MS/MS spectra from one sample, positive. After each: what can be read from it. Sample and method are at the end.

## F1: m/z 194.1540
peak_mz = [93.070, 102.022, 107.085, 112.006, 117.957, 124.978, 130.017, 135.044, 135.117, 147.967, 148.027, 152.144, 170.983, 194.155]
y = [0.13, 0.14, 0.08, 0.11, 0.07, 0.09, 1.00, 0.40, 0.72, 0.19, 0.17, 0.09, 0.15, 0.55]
Composition C12H20NO+; not identified further. This scan alone may not settle the call. Retention 786 s.

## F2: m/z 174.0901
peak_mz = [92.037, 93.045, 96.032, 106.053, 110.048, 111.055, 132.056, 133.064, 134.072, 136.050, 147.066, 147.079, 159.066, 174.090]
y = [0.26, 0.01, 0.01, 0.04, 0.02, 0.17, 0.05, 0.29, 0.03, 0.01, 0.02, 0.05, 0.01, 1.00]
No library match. No confident formula. Mass differences fit HCN to 147.079. Small ions: 159.066 C8H7N4+, 147.066 C7H7N4+, 134.072 C7H8N3+, 132.056 C7H6N3+. Retention 781 s.

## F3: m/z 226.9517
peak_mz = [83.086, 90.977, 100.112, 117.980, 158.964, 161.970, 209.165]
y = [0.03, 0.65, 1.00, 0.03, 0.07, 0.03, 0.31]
Probably not a sample metabolite as such: salt cluster ion, C3H3O6Na4+. This scan alone may not settle the call. Retention 786 s.

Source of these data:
Source given for the study: environmental samples
Instrument: Q Exactive
Preparation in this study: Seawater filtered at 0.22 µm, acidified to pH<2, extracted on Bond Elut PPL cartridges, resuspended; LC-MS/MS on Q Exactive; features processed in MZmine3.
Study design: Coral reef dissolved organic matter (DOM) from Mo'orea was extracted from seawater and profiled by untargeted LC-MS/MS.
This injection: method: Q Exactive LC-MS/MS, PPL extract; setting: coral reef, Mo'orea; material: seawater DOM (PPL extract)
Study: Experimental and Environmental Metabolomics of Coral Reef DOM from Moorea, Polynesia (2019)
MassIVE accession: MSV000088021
